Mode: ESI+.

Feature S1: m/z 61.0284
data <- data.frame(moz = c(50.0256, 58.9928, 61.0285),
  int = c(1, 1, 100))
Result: Best ion formula, uncertain: C2H5O2+. Possibly formed in the source. Observed at 501 s.

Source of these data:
Instrument: Q Exactive HF
Preparation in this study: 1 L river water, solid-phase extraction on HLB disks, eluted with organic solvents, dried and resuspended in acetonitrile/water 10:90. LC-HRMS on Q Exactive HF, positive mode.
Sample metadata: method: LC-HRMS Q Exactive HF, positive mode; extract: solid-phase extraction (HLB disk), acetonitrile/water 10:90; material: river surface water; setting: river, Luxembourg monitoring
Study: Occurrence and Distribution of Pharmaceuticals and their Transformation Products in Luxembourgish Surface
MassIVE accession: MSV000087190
